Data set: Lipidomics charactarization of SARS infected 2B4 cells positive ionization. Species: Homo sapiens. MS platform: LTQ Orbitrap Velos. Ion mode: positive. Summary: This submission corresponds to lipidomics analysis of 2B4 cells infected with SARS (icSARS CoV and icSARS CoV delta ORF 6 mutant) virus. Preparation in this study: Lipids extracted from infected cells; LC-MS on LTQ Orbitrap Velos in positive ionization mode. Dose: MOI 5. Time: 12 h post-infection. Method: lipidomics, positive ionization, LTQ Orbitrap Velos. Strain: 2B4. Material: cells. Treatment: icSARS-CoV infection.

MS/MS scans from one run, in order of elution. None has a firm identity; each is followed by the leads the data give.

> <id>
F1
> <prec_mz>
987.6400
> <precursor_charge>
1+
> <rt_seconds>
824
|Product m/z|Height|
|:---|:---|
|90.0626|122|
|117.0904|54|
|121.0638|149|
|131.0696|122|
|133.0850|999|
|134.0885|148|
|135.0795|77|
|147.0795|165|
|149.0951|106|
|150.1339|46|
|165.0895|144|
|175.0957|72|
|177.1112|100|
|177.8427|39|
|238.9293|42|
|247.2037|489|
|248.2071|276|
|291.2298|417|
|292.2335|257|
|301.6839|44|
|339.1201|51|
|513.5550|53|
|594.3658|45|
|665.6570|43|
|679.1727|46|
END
Small ions: 149.0951 C10H13O+, 135.0795 C9H11O+, 133.0850 C6H13O3+, 131.0696 C6H11O3+, 121.0638 C8H9O+. Formula: undetermined. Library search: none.

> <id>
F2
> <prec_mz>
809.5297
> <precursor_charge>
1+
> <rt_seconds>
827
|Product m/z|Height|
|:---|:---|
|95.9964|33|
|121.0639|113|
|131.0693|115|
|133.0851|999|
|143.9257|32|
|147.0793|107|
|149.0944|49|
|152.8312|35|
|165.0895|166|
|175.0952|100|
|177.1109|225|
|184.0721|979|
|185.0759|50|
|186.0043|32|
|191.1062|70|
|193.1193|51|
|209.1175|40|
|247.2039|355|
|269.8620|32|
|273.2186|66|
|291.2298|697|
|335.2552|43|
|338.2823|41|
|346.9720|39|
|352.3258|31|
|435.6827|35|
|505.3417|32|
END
Small ions: 133.0851 C6H13O3+, 131.0693 C6H11O3+, 121.0639 C8H9O+. Formula: undetermined. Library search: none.

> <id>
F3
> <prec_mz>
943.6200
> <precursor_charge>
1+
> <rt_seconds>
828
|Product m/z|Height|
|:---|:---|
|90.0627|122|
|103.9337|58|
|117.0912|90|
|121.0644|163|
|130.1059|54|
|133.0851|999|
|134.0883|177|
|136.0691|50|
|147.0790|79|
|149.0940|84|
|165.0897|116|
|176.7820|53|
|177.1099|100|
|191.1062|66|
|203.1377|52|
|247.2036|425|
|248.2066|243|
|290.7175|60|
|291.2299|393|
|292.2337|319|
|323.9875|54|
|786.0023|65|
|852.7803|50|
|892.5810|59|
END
Small ions: 133.0851 C6H13O3+, 121.0644 C8H9O+. Formula: undetermined. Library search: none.

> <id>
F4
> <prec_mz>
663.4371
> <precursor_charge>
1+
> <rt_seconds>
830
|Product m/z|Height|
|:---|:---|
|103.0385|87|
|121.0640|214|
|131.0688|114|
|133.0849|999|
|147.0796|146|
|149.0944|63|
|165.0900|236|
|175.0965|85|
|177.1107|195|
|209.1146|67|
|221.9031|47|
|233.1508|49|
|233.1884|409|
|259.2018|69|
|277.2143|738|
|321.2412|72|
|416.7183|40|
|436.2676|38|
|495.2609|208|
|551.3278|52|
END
Small ions: 133.0849 C6H13O3+, 121.0640 C8H9O+, 103.0385 C4H7O3+. Formula: undetermined. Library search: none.

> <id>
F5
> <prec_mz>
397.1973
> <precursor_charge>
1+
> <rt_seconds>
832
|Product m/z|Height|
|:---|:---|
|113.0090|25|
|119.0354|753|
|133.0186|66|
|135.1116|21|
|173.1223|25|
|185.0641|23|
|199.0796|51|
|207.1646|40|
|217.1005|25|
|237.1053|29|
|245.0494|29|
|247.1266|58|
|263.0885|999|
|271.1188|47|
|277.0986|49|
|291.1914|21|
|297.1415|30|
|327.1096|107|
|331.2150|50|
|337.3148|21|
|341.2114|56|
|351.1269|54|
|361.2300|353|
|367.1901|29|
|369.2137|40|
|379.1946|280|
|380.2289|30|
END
Best ion formula, uncertain: C24H29O5+. This scan alone may not settle the call. Some main peaks are unassigned, so the spectrum may be mixed.

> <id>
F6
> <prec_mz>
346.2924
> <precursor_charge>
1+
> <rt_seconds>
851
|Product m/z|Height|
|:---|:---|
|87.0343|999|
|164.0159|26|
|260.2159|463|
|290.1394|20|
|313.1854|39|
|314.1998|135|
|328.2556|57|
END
Best ion formula, uncertain: C19H40NO4+. This scan alone may not settle the call. Some main peaks are unassigned, so the spectrum may be mixed.

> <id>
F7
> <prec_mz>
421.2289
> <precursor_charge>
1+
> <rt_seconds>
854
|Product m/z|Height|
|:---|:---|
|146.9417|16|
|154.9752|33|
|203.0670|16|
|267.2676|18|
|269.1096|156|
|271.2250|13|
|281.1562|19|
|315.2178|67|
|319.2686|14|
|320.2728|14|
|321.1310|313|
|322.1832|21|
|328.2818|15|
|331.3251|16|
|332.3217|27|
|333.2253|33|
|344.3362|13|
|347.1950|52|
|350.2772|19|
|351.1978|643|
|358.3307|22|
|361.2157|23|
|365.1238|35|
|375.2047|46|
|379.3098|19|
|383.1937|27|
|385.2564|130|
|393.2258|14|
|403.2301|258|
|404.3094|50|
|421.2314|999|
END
Best ion formula, uncertain: C18H39NaO7P+. This scan alone may not settle the call. Some main peaks are unassigned, so the spectrum may be mixed.

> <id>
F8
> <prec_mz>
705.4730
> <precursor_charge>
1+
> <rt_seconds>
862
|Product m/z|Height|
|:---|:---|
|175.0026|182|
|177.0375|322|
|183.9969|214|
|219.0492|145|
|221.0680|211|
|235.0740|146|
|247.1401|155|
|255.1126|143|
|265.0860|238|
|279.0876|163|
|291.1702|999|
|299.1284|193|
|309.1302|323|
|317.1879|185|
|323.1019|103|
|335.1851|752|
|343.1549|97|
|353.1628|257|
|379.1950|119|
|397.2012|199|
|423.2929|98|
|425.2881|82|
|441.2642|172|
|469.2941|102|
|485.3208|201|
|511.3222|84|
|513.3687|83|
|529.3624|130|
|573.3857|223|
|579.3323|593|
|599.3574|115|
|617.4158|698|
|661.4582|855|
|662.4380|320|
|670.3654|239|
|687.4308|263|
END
Best ion formula, uncertain: C37H69O12+. This scan alone may not settle the call.

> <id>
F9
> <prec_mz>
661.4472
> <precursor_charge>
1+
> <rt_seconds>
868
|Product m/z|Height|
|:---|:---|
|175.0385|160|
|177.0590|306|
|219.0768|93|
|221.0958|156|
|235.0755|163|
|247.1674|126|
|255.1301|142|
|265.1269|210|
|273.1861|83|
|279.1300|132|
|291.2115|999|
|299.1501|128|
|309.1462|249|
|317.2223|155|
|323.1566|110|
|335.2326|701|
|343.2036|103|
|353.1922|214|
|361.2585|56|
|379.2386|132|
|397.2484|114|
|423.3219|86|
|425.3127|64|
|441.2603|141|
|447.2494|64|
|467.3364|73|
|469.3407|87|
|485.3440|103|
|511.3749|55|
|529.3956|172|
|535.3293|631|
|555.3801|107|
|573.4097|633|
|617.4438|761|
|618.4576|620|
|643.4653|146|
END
Best ion formula, uncertain: C35H65O11+. This scan alone may not settle the call. Some main peaks are unassigned, so the spectrum may be mixed.

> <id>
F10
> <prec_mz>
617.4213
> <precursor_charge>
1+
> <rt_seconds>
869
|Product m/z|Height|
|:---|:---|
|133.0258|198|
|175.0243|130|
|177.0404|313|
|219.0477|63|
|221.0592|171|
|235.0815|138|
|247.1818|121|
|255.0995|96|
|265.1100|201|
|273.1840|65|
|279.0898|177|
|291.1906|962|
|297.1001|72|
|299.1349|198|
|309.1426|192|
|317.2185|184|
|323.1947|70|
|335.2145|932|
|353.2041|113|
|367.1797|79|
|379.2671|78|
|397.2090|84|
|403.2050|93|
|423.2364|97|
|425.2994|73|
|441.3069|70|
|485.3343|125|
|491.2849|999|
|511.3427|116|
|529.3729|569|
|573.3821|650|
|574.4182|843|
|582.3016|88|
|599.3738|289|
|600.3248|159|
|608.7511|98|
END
The ion is C33H61O10+. This scan alone may not settle the call. Some main peaks are unassigned, so the spectrum may be mixed.

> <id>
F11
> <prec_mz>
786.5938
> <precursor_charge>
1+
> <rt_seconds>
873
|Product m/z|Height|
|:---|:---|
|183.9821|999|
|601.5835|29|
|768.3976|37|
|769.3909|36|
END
Best ion formula, uncertain: C44H85NO8P+. Some main peaks are unassigned, so the spectrum may be mixed.

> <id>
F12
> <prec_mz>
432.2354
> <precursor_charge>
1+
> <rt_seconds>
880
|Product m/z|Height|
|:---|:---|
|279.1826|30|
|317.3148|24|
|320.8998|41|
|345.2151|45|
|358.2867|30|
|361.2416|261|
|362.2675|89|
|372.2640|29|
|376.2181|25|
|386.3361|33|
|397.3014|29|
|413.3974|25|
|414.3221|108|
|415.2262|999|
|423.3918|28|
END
Best ion formula, uncertain: C24H34NO6+. This scan alone may not settle the call. Some main peaks are unassigned, so the spectrum may be mixed.

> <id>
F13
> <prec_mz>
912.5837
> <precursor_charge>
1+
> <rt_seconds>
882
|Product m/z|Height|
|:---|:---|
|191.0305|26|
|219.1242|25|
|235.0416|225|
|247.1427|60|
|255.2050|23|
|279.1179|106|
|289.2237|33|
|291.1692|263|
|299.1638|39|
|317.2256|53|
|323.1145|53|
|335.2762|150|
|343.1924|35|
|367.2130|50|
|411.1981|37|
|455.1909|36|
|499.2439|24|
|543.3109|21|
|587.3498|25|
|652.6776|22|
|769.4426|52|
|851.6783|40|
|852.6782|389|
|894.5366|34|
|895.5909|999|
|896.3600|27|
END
Best ion formula, uncertain: C45H86NO17+. This scan alone may not settle the call.

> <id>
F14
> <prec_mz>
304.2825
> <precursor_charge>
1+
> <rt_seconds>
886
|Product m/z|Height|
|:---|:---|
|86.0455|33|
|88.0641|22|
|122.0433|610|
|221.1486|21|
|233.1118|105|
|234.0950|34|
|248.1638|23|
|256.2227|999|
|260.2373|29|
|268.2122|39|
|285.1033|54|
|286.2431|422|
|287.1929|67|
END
Best ion formula, uncertain: C17H38NO3+. This scan alone may not settle the call.

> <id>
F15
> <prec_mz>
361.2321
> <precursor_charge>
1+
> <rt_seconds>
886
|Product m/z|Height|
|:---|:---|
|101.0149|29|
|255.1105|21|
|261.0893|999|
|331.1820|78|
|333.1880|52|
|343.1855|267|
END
Best ion formula, uncertain: C20H34NaO4+. This ion alone may not settle the call. Some main peaks are unassigned, so the spectrum may be mixed.

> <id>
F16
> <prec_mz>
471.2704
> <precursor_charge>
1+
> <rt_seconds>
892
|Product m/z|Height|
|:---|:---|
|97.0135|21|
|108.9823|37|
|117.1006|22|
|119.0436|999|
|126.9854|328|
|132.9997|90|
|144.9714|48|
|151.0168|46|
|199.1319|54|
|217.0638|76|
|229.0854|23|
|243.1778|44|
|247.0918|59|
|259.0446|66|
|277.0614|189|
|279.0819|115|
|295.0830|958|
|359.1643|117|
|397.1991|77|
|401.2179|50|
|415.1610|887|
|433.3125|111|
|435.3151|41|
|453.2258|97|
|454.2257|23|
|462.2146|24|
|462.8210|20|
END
Best ion formula, uncertain: C28H39O6+. This scan alone may not settle the call. Some main peaks are unassigned, so the spectrum may be mixed.
